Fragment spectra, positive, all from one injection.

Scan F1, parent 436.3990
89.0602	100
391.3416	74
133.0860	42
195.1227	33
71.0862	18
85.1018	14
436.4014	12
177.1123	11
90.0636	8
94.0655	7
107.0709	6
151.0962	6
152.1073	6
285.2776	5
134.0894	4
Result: Ion C24H54NO5+, likely [M+NH4]+ of C24H50O5; structure open. Retention time: 861 s.
Chance of each structure for C24H50O5 [M+NH4]+: 2-[2-[2-(2-hexadecoxyethoxy)ethoxy]ethoxy]ethanol, CCCCCCCCCCCCCCCCOCCOCCOCCOCCO 0.50; something else 0.50
Assigned peaks: 436.4014 = precursor; 391.3416 = C22H47O5+ (C2H7N lost); 195.1227 = C8H19O5+; 152.1073 = C9H14NO+; 151.0962 = C6H15O4+; 107.0709 = C4H11O3+; 85.1018 = C6H13+; 71.0862 = C5H11+

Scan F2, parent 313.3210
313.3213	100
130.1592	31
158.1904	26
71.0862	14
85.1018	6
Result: Tentatively 1-decyl-3-octylurea, CCCCCCCCCCNC(=O)NCCCCCCCC or a related isomer (C19H40N2O, [M+H]+). Likely class: Organic carbonic acids and derivatives. Retention time: 858 s.
Chance of each structure for C19H40N2O [M+H]+: 1-decyl-3-octylurea, CCCCCCCCCCNC(=O)NCCCCCCCC 0.51; something else 0.49
Assigned peaks: 313.3213 = precursor; 158.1904 = C10H24N+; 130.1592 = C8H20N+; 85.1018 = C6H13+; 71.0862 = C5H11+

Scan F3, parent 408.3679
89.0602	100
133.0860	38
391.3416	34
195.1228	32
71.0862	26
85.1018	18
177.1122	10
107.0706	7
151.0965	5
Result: Tentatively 2-[2-[2-(2-tetradecoxyethoxy)ethoxy]ethoxy]ethanol, CCCCCCCCCCCCCCOCCOCCOCCOCCO or a related isomer (C22H46O5, [M+NH4]+). Likely class: Organooxygen compounds. Retention time: 858 s.
Chance of each structure for C22H46O5 [M+NH4]+: 2-[2-[2-(2-tetradecoxyethoxy)ethoxy]ethoxy]ethanol, CCCCCCCCCCCCCCOCCOCCOCCOCCO 0.69; something else 0.31
Assigned peaks: 391.3416 = C22H47O5+ (NH3 lost); 195.1228 = C8H19O5+; 151.0965 = C6H15O4+; 107.0706 = C4H11O3+; 85.1018 = C6H13+; 71.0862 = C5H11+

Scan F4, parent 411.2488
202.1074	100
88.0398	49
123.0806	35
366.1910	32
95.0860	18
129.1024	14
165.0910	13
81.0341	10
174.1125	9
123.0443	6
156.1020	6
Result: Precursor loses C2H7N to 366.1910. Candidate ion formulas, none certain: C21H35N2O6+ (score 0.77, explains 97%). Assuming C21H35N2O6+: fragments: 366.1910 C19H28NO6+, 202.1074 C9H16NO4+, 174.1125 C8H16NO3+, 165.0910 C10H13O2+, 156.1020 C8H14NO2+, 129.1024 C6H13N2O+, 123.0806 C8H11O+, 123.0443 C7H7O2+, 95.0860 C7H11+, 88.0398 C3H6NO2+, 81.0341 C5H5O+. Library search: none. Retention time: 865 s.

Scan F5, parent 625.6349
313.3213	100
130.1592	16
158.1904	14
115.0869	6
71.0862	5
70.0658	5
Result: Ion C38H81N4O2+, likely [2M+H]+ of C19H40N2O; structure open. Likely class: Organic carbonic acids and derivatives. This ion alone may not settle the call. Retention time: 861 s.
Assigned peaks: 313.3213 = C19H41N2O+; 158.1904 = C10H24N+; 130.1592 = C8H20N+; 115.0869 = C5H11N2O+; 71.0862 = C5H11+; 70.0658 = C4H8N+

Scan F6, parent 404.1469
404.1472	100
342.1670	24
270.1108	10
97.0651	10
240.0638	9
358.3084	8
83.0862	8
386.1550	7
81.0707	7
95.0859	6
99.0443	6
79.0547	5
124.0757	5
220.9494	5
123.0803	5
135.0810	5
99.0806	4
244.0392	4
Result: Ion C19H27KNO6+, likely [M+K]+ of C19H27NO6; structure open. This ion alone may not settle the call. Retention time: 866 s.
Assigned peaks: 404.1472 = precursor; 270.1108 = C11H21KNO4+; 240.0638 = C9H15KNO4+; 135.0810 = C9H11O+; 124.0757 = C7H10NO+; 123.0803 = C8H11O+; 99.0806 = C6H11O+; 99.0443 = C5H7O2+; 97.0651 = C6H9O+; 95.0859 = C7H11+; 83.0862 = C6H11+; 81.0707 = C6H9+; 79.0547 = C6H7+

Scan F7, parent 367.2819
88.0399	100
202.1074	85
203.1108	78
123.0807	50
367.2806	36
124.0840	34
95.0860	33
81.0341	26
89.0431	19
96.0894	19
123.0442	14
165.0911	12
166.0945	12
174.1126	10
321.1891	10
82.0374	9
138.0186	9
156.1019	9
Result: Low-mass fragments fit 156.1019 C8H14NO2+, 123.0807 C8H11O+, 123.0442 C7H7O2+, 95.0860 C7H11+, 88.0399 C3H6NO2+, 81.0341 C5H5O+. No confident formula. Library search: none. Retention time: 873 s.

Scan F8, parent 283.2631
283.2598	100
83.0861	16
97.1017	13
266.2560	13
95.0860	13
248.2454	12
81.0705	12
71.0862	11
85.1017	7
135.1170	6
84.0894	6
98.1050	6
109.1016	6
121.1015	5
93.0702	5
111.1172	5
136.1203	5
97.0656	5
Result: Low-mass fragments fit 111.1172 C8H15+, 109.1016 C8H13+, 97.1017 C7H13+, 95.0860 C7H11+, 85.1017 C6H13+, 83.0861 C6H11+, 81.0705 C6H9+. No confident formula. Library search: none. Retention time: 870 s.

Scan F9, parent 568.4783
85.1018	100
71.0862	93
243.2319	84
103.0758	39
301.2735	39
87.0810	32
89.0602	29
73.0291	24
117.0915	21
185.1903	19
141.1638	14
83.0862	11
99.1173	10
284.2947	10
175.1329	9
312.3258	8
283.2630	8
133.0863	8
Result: Tentatively CCCCCCCCCCCCOCC(C)OCC(C)OCC(C)OCC(C)OCCOCCOCCO or a related isomer (C30H62O8, [M+NH4]+). Likely class: Organooxygen compounds. Retention time: 864 s.
Assigned peaks: 312.3258 = C20H42NO+; 301.2735 = C18H37O3+; 284.2947 = C18H38NO+; 283.2630 = C18H35O2+; 243.2319 = C15H31O2+; 185.1903 = C12H25O+; 175.1329 = C9H19O3+; 141.1638 = C10H21+; 117.0915 = C6H13O2+; 103.0758 = C5H11O2+; 99.1173 = C7H15+; 87.0810 = C5H11O+; 85.1018 = C6H13+; 83.0862 = C6H11+; 73.0291 = C3H5O2+; 71.0862 = C5H11+

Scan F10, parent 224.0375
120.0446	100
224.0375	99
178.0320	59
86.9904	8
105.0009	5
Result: Likely Dihydroaeruginoic acid, O=C(O)C1CSC(c2ccccc2O)=N1 or a close isomer (C10H9NO3S, [M+H]+). Likely class: Carboxylic acids and derivatives. Retention time: 871 s.
Chance of each structure for C10H9NO3S [M+H]+: Dihydroaeruginoic acid, O=C(O)C1CSC(c2ccccc2O)=N1 0.46; something else 0.54
Assigned peaks: 224.0375 = precursor; 178.0320 = C9H8NOS+ (CH2O2 lost); 120.0446 = C7H6NO+; 105.0009 = C3H5O2S+; 86.9904 = C3H3OS+

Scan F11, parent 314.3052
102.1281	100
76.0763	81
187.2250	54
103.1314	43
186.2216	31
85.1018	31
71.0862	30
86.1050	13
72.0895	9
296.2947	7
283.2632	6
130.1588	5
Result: Ion C19H40NO2+, likely [M+H]+ of C19H39NO2; structure open. Likely class: Fatty Acyls. Retention time: 867 s.
Assigned peaks: 296.2947 = C19H38NO+ (H2O lost); 283.2632 = C18H35O2+ (CH5N lost); 186.2216 = C12H28N+; 130.1588 = C8H20N+; 102.1281 = C6H16N+; 85.1018 = C6H13+; 76.0763 = C3H10NO+; 71.0862 = C5H11+

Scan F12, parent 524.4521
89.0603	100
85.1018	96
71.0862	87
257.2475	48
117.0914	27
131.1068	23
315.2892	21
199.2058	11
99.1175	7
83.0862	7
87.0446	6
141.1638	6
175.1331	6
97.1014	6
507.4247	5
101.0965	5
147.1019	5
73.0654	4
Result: Tentatively CCCCCCCCCCCCOCC(C)OCC(C)OCC(C)OCC(C)OCCOCCO or a related isomer (C28H58O7, [M+NH4]+). Likely class: Organooxygen compounds. Retention time: 874 s.
Assigned peaks: 507.4247 = C28H59O7+ (NH3 lost); 257.2475 = C16H33O2+; 199.2058 = C13H27O+; 175.1331 = C9H19O3+; 147.1019 = C7H15O3+; 141.1638 = C10H21+; 131.1068 = C7H15O2+; 117.0914 = C6H13O2+; 101.0965 = C6H13O+; 99.1175 = C7H15+; 97.1014 = C7H13+; 87.0446 = C4H7O2+; 85.1018 = C6H13+; 83.0862 = C6H11+; 73.0654 = C4H9O+; 71.0862 = C5H11+

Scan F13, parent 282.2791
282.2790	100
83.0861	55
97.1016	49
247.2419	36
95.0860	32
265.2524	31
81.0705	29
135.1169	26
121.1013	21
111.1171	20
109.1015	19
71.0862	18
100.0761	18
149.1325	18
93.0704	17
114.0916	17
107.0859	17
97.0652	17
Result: Tentatively the lipid FA 18:1 amide (C18H35NO, [M+H]+). Retention time: 866 s.
Assigned peaks: 282.2790 = precursor; 265.2524 = C18H33O+ (NH3 lost); 247.2419 = C18H31+ (H2O + NH3 lost); 149.1325 = C11H17+; 135.1169 = C10H15+; 121.1013 = C9H13+; 114.0916 = C6H12NO+; 111.1171 = C8H15+; 109.1015 = C8H13+; 107.0859 = C8H11+; 100.0761 = C5H10NO+; 97.1016 = C7H13+; 97.0652 = C6H9O+; 95.0860 = C7H11+; 93.0704 = C7H9+; 83.0861 = C6H11+; 81.0705 = C6H9+; 71.0862 = C5H11+

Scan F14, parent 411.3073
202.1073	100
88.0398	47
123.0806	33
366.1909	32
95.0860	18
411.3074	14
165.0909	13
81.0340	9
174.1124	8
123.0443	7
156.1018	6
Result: Low-mass fragments fit 174.1124 C8H16NO3+, 156.1018 C8H14NO2+, 123.0806 C8H11O+, 123.0443 C7H7O2+, 95.0860 C7H11+, 88.0398 C3H6NO2+, 81.0340 C5H5O+. No confident formula. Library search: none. Retention time: 872 s.

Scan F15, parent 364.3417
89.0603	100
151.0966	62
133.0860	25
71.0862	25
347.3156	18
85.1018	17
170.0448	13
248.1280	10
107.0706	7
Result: Tentatively 2-[2-(2-tetradecoxyethoxy)ethoxy]ethanol, CCCCCCCCCCCCCCOCCOCCOCCO or a related isomer (C20H42O4, [M+NH4]+). Likely class: Organooxygen compounds. Retention time: 862 s.
Chance of each structure for C20H42O4 [M+NH4]+: 2-[2-(2-tetradecoxyethoxy)ethoxy]ethanol, CCCCCCCCCCCCCCOCCOCCOCCO 0.60; something else 0.40
Assigned peaks: 347.3156 = C20H43O4+ (NH3 lost); 151.0966 = C6H15O4+; 107.0706 = C4H11O3+; 85.1018 = C6H13+; 71.0862 = C5H11+

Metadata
Acquired on: Q Exactive
Preparation in this study: Agar plate cultures extracted with ethyl acetate, dried, redissolved in methanol; Vanquish UHPLC, C18 column, water/acetonitrile with formic acid gradient, Q Exactive Orbitrap, mixed polarity mode.
Medium: modified maltose-yeast extract-malt extract agar
Run type: medium control
Data set: Metabolomics of plant pathogen Streptomyces sp. 11-1-2
Accession: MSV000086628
